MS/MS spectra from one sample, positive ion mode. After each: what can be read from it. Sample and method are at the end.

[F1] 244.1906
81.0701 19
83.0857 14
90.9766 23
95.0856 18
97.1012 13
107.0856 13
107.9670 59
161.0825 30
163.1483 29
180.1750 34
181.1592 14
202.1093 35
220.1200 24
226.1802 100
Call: C13H26NO3+; most likely C13H25NO3 as [M+H]+. No structure assigned. (p = 0.86). It comes off at 7.5 min.
Possible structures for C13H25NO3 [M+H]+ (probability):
0.13 13-amino-13-oxotridecanoic acid, NC(=O)CCCCCCCCCCCC(=O)O (in silico)
0.03 12-formamidododecanoic acid, O=CNCCCCCCCCCCCC(=O)O
0.84 something else
Peak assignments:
81.0701 = C6H9+
83.0857 = C6H11+
95.0856 = C7H11+
97.1012 = C7H13+
107.0856 = C8H11+
163.1483 = C12H19+
180.1750 = C12H22N+
181.1592 = C12H21O+
226.1802 = C13H24NO2+

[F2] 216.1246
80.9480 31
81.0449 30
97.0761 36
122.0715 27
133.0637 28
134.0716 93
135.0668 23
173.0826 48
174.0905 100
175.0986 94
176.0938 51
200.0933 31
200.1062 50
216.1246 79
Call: The ion is C11H14N5+. A better scan would help confirm this. (p = 0.94). It comes off at 7.5 min.
Peak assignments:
81.0449 = C4H5N2+
97.0761 = C5H9N2+
122.0715 = C6H8N3+
133.0637 = C7H7N3+•
134.0716 = C7H8N3+
135.0668 = C6H7N4+
173.0826 = C9H9N4+
174.0905 = C9H10N4+•
175.0986 = C9H11N4+
176.0938 = C8H10N5+
200.0933 = C10H10N5+
200.1062 = C11H12N4+•
216.1246 = C11H14N5+ (precursor)

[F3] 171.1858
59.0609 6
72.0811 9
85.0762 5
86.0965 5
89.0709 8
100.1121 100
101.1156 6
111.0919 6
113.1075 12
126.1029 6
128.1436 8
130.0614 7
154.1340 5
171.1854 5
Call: C10H23N2+; most likely C10H22N2 as [M+H]+. No structure assigned. (p = 0.79). It comes off at 7.3 min.
Peak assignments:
59.0609 = C2H7N2+
72.0811 = C4H10N+
85.0762 = C4H9N2+
86.0965 = C5H12N+
100.1121 = C6H14N+
113.1075 = C6H13N2+
128.1436 = C8H18N+
171.1854 = C10H23N2+ (precursor)

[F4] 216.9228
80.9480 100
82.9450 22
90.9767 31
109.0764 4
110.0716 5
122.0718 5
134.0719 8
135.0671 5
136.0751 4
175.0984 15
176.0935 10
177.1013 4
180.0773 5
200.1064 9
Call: Reads as salt cluster ion (C2O2ClF3Na3+). (p = 0.97). It comes off at 7.4 min.

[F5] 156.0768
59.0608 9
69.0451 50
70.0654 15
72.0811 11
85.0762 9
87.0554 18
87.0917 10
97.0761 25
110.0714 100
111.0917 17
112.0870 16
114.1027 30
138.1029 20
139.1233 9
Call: [M+H]+ of C6H9N3O2; best candidate, uncertain: histidine, NC(Cc1c[nH]cn1)C(=O)O. (p = 0.63). It comes off at 7.6 min.
Possible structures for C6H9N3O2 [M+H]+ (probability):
0.63 histidine, NC(Cc1c[nH]cn1)C(=O)O
0.37 something else
Peak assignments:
59.0608 = C2H7N2+
69.0451 = C3H5N2+
70.0654 = C4H8N+
72.0811 = C4H10N+
85.0762 = C4H9N2+
87.0554 = C3H7N2O+
97.0761 = C5H9N2+
110.0714 = C5H8N3+
112.0870 = C5H10N3+

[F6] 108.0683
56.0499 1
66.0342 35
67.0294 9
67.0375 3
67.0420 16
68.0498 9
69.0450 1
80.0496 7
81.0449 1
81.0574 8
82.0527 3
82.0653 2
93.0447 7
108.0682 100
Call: Losses from the precursor: HCN to 81.0574. Fragments with one fitting formula: 93.0447 C5H5N2+, 80.0496 C5H6N+, 68.0498 C4H6N+, 67.0294 C3H3N2+, 66.0342 C4H4N+. It comes off at 7.6 min.

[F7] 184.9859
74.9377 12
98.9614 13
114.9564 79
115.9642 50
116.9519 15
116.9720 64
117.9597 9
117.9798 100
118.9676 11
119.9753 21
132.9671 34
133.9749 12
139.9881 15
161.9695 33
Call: Likely inorganic or metal-containing ion. (p = 0.80). It comes off at 7.7 min.

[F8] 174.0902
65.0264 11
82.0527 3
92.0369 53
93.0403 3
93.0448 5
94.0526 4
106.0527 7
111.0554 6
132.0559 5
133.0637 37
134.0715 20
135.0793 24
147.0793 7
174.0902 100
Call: Losses from the precursor: HCN to 147.0793. Fragments with one fitting formula: 134.0715 C7H8N3+, 132.0559 C7H6N3+. It comes off at 7.7 min.

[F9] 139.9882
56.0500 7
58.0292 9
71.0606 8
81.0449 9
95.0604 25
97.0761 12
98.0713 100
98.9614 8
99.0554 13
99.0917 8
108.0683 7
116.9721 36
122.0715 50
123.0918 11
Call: Unknown. It comes off at 7.8 min.

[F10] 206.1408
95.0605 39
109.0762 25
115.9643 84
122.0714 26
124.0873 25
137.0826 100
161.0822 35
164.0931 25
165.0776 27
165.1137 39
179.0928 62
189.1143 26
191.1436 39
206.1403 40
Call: Best ion formula, uncertain: C10H16N5+. (p = 0.68). It comes off at 7.8 min.
Peak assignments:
95.0605 = C5H7N2+
109.0762 = C6H9N2+
122.0714 = C6H8N3+
124.0873 = C6H10N3+
137.0826 = C6H9N4+
161.0822 = C8H9N4+
164.0931 = C7H10N5+
165.1137 = C8H13N4+
189.1143 = C10H13N4+
206.1403 = C10H16N5+ (precursor)

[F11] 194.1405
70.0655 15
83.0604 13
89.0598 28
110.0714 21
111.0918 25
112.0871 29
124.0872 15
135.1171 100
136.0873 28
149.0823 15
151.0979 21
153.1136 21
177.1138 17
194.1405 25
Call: The ion is C9H16N5+. Another ion of the same compound would help confirm this. (p = 0.97). It comes off at 7.5 min.
Peak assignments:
70.0655 = C4H8N+
83.0604 = C4H7N2+
110.0714 = C5H8N3+
111.0918 = C6H11N2+
112.0871 = C5H10N3+
124.0872 = C6H10N3+
136.0873 = C7H10N3+
149.0823 = C7H9N4+
151.0979 = C7H11N4+
153.1136 = C7H13N4+
194.1405 = C9H16N5+ (precursor)

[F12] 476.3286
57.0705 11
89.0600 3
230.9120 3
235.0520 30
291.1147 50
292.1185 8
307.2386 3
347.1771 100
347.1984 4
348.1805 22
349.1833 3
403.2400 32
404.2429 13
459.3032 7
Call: [M+NH4]+ of C28H43O3P; best candidate, uncertain: bis(2,4-ditert-butylphenyl) hydrogen phosphite, CC(C)(C)c1ccc(OP(O)Oc2ccc(C(C)(C)C)cc2C(C)(C)C)c(C(C)(C)C)c1. Likely class: Benzene and substituted derivatives. (p = 0.59). It comes off at 7.5 min.
Possible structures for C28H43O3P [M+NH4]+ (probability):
0.59 bis(2,4-ditert-butylphenyl) hydrogen phosphite, CC(C)(C)c1ccc(OP(O)Oc2ccc(C(C)(C)C)cc2C(C)(C)C)c(C(C)(C)C)c1
0.41 something else
Peak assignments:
57.0705 = C4H9+
235.0520 = C12H12O3P+
291.1147 = C16H20O3P+
347.1771 = C20H28O3P+
403.2400 = C24H36O3P+
459.3032 = C28H44O3P+

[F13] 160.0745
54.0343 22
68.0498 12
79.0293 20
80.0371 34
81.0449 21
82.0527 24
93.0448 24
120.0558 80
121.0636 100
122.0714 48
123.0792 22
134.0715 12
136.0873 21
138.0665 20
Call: Fragments with one fitting formula: 120.0558 C6H6N3+, 93.0448 C5H5N2+, 68.0498 C4H6N+, 54.0343 C3H4N+. It comes off at 7.7 min.

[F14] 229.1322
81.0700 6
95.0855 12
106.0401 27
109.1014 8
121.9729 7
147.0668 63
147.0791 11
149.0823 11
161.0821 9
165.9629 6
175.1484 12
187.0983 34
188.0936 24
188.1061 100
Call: Fragments with one fitting formula: 109.1014 C8H13+, 95.0855 C7H11+, 81.0700 C6H9+. It comes off at 7.8 min.

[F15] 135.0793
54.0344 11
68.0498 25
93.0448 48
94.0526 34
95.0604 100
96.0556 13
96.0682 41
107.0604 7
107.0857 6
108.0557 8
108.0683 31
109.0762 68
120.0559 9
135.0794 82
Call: Losses from the precursor: HCN to 108.0683. Fragments with one fitting formula: 120.0559 C6H6N3+, 108.0557 C5H6N3+, 107.0857 C8H11+, 107.0604 C6H7N2+, 96.0556 C4H6N3+, 95.0604 C5H7N2+, 93.0448 C5H5N2+, 68.0498 C4H6N+. It comes off at 7.4 min.

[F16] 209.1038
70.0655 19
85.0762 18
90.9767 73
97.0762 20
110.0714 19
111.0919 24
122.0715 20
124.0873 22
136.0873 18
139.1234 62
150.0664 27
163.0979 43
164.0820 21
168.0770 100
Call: Best ion formula, uncertain: C9H13N4O2+. (p = 0.64). It comes off at 7.3 min.
Peak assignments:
70.0655 = C4H8N+
85.0762 = C4H9N2+
97.0762 = C5H9N2+
110.0714 = C5H8N3+
111.0919 = C6H11N2+
122.0715 = C6H8N3+
124.0873 = C6H10N3+
136.0873 = C7H10N3+
150.0664 = C7H8N3O+
163.0979 = C8H11N4+
164.0820 = C8H10N3O+
168.0770 = C7H10N3O2+

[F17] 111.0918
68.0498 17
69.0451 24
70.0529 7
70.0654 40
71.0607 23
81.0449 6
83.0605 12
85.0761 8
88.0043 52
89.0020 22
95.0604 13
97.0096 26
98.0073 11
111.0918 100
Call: The ion is C6H11N2+. (p = 1.00). It comes off at 7.7 min.
Peak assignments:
68.0498 = C4H6N+
69.0451 = C3H5N2+
70.0654 = C4H8N+
71.0607 = C3H7N2+
81.0449 = C4H5N2+
83.0605 = C4H7N2+
85.0761 = C4H9N2+
95.0604 = C5H7N2+
111.0918 = C6H11N2+ (precursor)

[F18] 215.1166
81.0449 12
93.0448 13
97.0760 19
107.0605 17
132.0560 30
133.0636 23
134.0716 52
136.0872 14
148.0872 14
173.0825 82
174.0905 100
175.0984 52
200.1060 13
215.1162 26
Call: Fragments with one fitting formula: 173.0825 C9H9N4+, 148.0872 C8H10N3+, 107.0605 C6H7N2+, 97.0760 C5H9N2+, 93.0448 C5H5N2+, 81.0449 C4H5N2+. It comes off at 7.7 min.

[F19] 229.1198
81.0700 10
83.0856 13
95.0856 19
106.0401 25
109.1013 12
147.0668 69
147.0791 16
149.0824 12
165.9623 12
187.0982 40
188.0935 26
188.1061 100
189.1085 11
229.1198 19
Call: Best ion formula, uncertain: C11H13N6+. This spectrum alone may not be enough to confirm it. (p = 0.68). It comes off at 7.7 min.
Peak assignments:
81.0700 = C6H9+
95.0856 = C7H11+
106.0401 = C5H4N3+
147.0668 = C7H7N4+
147.0791 = C8H9N3+•
149.0824 = C7H9N4+
187.0982 = C10H11N4+
188.0935 = C9H10N5+
188.1061 = C10H12N4+•
229.1198 = C11H13N6+ (precursor)

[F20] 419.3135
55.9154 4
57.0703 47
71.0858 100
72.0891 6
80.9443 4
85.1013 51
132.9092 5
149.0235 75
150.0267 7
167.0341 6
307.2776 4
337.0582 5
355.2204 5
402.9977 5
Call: Fragments with one fitting formula: 85.1013 C6H13+, 71.0858 C5H11+, 57.0703 C4H9+. Tentative formulas, best first: C24H44NaO4+ (score 0.09, explains 52%). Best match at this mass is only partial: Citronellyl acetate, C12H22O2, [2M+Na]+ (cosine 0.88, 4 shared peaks). It comes off at 7.6 min.

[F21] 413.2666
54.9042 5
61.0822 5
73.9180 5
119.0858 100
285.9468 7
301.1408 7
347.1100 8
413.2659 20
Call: Best ion formula, uncertain: C24H38NaO4+. (p = 0.52). It comes off at 7.5 min.
Peak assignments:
119.0858 = C9H11+
301.1408 = C16H22NaO4+
413.2659 = C24H38NaO4+ (precursor)

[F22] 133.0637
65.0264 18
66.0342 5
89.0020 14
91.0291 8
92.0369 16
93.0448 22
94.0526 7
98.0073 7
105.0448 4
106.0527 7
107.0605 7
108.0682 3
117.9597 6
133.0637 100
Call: Losses from the precursor: HCN to 106.0527. Fragments with one fitting formula: 105.0448 C6H5N2+, 93.0448 C5H5N2+, 91.0291 C5H3N2+, 66.0342 C4H4N+. It comes off at 7.8 min.

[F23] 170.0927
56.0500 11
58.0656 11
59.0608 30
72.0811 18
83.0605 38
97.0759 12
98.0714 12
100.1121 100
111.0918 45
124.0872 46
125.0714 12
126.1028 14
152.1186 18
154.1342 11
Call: C7H12N3O2+; most likely C7H11N3O2 as [M+H]+. No structure assigned. (p = 0.80). It comes off at 7.6 min.
Possible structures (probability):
0.06 1-Methyl-L-histidine, Cn1cnc(CC(N)C(=O)O)c1 as [M+H]+
0.06 3-methylhistidine, C[n+]1c[nH]cc1CC(N)C(=O)O as [M+H]+
0.04 2-(1H-imidazol-5-ylmethylamino)propanoic acid, CC(NCc1cnc[nH]1)C(=O)O as [M+H]+
0.84 something else
Peak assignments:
56.0500 = C3H6N+
58.0656 = C3H8N+
59.0608 = C2H7N2+
72.0811 = C4H10N+
83.0605 = C4H7N2+
97.0759 = C5H9N2+
98.0714 = C4H8N3+
111.0918 = C6H11N2+
124.0872 = C6H10N3+
125.0714 = C6H9N2O+
126.1028 = C6H12N3+

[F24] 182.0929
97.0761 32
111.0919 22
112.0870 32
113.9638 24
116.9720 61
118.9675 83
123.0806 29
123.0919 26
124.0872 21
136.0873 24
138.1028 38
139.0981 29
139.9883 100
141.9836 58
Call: Best ion formula, uncertain: C8H12N3O2+. This spectrum alone may not be enough to confirm it. It comes off at 7.7 min.

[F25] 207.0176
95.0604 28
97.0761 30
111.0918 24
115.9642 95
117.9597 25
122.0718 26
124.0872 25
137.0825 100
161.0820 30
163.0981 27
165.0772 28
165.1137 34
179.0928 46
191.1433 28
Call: Fragments with one fitting formula: 95.0604 C5H7N2+. It comes off at 7.7 min.

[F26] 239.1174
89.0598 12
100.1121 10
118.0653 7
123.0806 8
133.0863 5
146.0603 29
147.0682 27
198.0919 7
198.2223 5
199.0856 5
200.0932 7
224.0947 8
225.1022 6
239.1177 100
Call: Best ion formula, uncertain: C15H15N2O+. A better scan would help confirm this. (p = 0.79). It comes off at 7.4 min.
Peak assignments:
118.0653 = C8H8N+
123.0806 = C8H11O+
146.0603 = C9H8NO+
147.0682 = C9H9NO+•
198.0919 = C13H12NO+
224.0947 = C14H12N2O+•
225.1022 = C14H13N2O+
239.1177 = C15H15N2O+ (precursor)

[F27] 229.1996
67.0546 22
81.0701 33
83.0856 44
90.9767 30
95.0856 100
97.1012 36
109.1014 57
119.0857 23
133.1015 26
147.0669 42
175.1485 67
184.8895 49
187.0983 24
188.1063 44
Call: Best ion formula, uncertain: C13H26NO2+. The selected precursor is its M+1 isotope peak. (p = 0.73). It comes off at 7.3 min.

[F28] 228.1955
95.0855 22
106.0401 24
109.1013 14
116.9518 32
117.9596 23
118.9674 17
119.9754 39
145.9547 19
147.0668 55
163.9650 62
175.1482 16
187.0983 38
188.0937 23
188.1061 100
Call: Best ion formula, uncertain: C13H26NO2+. This spectrum alone may not be enough to confirm it. Some main peaks are unassigned, so the spectrum may be mixed. It comes off at 7.7 min.

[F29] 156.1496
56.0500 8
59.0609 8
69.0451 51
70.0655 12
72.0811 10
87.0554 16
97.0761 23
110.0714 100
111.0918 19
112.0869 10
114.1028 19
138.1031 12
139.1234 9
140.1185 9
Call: C8H18N3+; most likely C8H17N3 as [M+H]+. No structure assigned. (p = 0.85). It comes off at 7.8 min.
Peak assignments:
56.0500 = C3H6N+
59.0609 = C2H7N2+
69.0451 = C3H5N2+
70.0655 = C4H8N+
72.0811 = C4H10N+
97.0761 = C5H9N2+
111.0918 = C6H11N2+
112.0869 = C5H10N3+
114.1028 = C5H12N3+
139.1234 = C8H15N2+
140.1185 = C7H14N3+

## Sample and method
Mass spectrometer: Q Exactive
Study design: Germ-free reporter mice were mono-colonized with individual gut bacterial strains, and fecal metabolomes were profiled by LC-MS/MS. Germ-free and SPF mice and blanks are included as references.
Run type: blank
Study: Mono-Colonized GF Reporter Mice
Tags: Germ-free, Mouse
Accession: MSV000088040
